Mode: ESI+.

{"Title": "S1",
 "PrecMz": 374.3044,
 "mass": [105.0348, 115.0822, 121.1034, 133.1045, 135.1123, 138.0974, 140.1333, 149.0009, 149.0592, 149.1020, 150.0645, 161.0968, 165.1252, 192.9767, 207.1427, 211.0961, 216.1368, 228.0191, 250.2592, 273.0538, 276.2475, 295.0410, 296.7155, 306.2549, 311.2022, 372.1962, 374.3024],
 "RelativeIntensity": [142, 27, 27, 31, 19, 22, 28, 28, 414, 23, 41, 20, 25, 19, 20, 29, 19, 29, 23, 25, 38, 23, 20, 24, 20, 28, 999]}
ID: Tentative formulas, best first: C24H40NO2+ (score 0.31, explains 34%). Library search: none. tR 732 s.

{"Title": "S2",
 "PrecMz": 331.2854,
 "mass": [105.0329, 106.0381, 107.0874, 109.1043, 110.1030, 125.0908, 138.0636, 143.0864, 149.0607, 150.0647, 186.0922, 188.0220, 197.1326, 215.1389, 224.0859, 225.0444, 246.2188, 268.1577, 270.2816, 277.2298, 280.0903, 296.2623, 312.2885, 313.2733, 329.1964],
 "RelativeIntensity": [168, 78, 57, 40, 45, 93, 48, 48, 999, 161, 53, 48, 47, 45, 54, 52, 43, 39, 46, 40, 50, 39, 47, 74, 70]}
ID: Tentative formulas, best first: C19H39O4+ (score 0.74, explains 37%). If right, neutral C19H38O4, [M+H]+. Under C19H39O4+: main product ions: 313.2733 C19H37O3+, 107.0874 C8H11+. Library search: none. tR 740 s.

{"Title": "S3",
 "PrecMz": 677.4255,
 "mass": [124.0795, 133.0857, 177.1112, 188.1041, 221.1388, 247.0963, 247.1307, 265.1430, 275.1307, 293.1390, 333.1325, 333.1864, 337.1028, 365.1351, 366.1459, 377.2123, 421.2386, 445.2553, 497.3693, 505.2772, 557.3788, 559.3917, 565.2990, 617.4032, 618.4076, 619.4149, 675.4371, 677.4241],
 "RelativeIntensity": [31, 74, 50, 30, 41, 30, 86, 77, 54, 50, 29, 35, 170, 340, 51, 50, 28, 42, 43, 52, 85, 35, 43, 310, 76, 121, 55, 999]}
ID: Neutral losses: C2H4O2 to 617.4032. Tentative formulas, best first: C38H61O10+ (score 0.22, explains 92%). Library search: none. tR 742 s.

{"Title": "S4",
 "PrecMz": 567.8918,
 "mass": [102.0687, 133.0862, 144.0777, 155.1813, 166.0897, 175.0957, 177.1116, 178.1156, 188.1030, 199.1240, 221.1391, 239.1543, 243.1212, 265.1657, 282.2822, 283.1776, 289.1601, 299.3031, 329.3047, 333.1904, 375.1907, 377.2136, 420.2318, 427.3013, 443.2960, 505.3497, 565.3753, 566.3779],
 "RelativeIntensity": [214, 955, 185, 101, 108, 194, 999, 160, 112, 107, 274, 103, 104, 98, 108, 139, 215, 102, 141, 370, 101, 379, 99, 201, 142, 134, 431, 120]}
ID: By mass alone: 155.1813 C11H23+. No formula scored well. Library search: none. tR 744 s.

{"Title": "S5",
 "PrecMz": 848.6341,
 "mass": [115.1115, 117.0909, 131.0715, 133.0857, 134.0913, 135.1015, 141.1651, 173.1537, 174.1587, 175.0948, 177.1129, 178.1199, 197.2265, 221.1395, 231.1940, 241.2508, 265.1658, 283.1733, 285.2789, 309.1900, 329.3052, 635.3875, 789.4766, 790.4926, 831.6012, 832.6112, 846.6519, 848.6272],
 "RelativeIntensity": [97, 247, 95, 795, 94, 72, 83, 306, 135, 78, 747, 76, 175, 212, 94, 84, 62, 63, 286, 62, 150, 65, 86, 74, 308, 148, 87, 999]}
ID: Neutral losses: NH3 to 831.6012. By mass alone: 141.1651 C10H21+. No formula scored well. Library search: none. tR 747 s.

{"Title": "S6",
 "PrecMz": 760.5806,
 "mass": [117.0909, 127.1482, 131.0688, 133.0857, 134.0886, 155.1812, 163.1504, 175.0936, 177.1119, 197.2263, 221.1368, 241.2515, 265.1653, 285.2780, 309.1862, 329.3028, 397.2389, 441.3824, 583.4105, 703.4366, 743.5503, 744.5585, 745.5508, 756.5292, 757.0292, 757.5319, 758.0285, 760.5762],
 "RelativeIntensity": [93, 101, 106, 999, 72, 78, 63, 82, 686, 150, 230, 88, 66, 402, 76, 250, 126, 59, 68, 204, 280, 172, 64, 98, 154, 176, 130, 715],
 "ann": ["C6H13O2+", "C9H19+", "C6H11O3+", "C6H13O3+", "", "C11H23+", "", "", "C8H17O4+", "C14H29+", "C10H21O5+", "C16H33O+", "C12H25O6+", "C18H37O2+", "C21H25O2+", "C20H41O3+", "", "", "", "", "C38H79O13+ loss of NH3", "", "", "", "", "", "", "C38H82NO13+ precursor"]}
ID: [M+NH4]+ of C38H78O13; a weak lead is CCCCCCCCCCCCCCOCCOCCOCCOCCOCCOCCOCCOCCOCCOCCOCCOCCO or something close to it. tR 749 s.
Structure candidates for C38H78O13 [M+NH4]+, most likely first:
0.38 CCCCCCCCCCCCCCOCCOCCOCCOCCOCCOCCOCCOCCOCCOCCOCCOCCO
0.62 not listed

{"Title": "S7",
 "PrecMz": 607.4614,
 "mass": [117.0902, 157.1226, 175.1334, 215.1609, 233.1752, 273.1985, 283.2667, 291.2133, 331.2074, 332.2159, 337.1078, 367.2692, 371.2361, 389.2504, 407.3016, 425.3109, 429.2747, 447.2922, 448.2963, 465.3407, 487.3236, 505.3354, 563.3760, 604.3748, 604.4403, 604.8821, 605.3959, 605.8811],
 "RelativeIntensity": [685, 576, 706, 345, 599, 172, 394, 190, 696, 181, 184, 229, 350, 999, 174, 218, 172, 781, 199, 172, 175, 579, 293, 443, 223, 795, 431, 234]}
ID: Likely siloxane background ion. A better scan would help confirm this. tR 754 s.

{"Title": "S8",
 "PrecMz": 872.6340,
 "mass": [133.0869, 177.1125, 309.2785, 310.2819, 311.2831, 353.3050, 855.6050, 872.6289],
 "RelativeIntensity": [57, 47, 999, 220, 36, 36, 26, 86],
 "ann": ["C6H13O3+", "C8H17O4+", "C20H37O2+", "", "", "", "", "C44H90NO15+ precursor"]}
ID: C44H90NO15+; most likely C44H86O15 as [M+NH4]+. No structure assigned. tR 755 s.
Structure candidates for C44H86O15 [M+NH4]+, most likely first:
0.20 CCCCCCCCC=CCCCCCCCC(=O)OCCOCCOCCOCCOCCOCCOCCOCCOCCOCCOCCOCCOCCO (in silico)
0.80 not listed

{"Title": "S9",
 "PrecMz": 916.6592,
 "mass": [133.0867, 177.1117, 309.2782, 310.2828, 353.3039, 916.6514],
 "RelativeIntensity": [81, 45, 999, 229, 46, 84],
 "ann": ["C6H13O3+", "C8H17O4+", "C20H37O2+", "", "C22H41O3+", "C46H94NO16+ precursor"]}
ID: [M+NH4]+ of C46H90O16; a weak lead is CCCCCCCCC=CCCCCCCCC(=O)OCCOCCOCCOCCOCCOCCOCCOCCOCCOCCOCCOCCOCCOCCO or something close to it. tR 757 s.

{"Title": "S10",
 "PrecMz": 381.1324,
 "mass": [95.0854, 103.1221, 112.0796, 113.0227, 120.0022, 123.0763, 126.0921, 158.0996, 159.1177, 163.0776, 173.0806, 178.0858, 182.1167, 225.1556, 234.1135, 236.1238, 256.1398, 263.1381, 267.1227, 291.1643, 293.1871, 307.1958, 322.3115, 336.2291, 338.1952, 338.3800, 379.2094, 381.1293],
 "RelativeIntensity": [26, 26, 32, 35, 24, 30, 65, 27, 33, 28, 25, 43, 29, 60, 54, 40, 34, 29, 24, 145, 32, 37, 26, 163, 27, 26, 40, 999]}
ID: Ion formula probably C17H21N2O8+. The call may need more than this one scan. tR 765 s.

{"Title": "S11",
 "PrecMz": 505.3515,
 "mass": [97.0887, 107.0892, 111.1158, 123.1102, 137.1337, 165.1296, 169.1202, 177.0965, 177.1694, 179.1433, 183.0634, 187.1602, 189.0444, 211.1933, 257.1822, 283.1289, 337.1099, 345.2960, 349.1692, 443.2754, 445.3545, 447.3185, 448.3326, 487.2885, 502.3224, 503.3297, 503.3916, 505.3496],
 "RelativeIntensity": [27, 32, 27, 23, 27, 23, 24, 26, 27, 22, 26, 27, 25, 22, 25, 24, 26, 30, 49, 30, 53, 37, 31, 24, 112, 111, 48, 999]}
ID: By mass alone: 137.1337 C10H17+, 111.1158 C8H15+. No formula scored well. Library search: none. tR 771 s.

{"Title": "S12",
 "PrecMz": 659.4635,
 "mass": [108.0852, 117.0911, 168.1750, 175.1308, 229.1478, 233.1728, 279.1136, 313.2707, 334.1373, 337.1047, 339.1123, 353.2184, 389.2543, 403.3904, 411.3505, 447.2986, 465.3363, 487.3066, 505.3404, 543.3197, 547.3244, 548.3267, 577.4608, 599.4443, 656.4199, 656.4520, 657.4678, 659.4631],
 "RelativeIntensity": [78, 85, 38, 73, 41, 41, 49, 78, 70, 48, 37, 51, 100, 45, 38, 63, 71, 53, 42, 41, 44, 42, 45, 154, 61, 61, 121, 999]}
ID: Neutral losses: C2H4O2 to 599.4443. By mass alone: 168.1750 C11H22N+. No formula scored well. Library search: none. tR 784 s.

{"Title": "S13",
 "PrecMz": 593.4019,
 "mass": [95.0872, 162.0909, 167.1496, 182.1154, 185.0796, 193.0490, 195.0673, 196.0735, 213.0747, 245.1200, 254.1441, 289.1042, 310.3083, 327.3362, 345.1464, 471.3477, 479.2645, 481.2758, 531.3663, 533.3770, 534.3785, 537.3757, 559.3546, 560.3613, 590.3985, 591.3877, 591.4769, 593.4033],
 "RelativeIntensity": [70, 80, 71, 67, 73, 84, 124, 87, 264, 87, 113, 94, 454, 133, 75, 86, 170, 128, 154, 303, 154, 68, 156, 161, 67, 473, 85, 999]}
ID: Neutral losses: C2H4O2 to 533.3770. By mass alone: 95.0872 C7H11+. No formula scored well. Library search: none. tR 785 s.

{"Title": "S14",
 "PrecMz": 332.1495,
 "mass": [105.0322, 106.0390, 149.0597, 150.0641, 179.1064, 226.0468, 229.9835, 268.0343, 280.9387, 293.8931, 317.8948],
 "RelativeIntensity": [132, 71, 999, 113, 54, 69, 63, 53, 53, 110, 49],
 "ann": ["C7H5O+", "", "C9H9O2+", "", "C11H15O2+", "", "", "", "", "", ""]}
ID: Ion formula probably C18H22NO5+. This ion alone may not settle the call. tR 1046 s.

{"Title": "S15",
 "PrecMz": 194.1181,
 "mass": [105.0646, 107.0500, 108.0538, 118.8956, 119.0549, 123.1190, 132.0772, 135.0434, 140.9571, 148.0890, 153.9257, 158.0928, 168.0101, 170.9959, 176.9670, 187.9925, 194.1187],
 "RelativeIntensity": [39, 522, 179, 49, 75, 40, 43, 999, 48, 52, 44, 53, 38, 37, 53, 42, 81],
 "ann": ["", "C7H7O+ loss of C4H9NO", "", "", "", "", "", "C8H7O2+ loss of C3H9N", "", "", "", "", "", "", "", "", "C11H16NO2+ precursor"]}
ID: Ion formula probably C11H16NO2+. A better scan would help confirm this. tR 1078 s.

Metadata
Source given for the study: Colostethus panamansis
Instrument: maXis
Sample: setting: dorsal skin; extract: ethyl acetate; medium: R2A broth
Data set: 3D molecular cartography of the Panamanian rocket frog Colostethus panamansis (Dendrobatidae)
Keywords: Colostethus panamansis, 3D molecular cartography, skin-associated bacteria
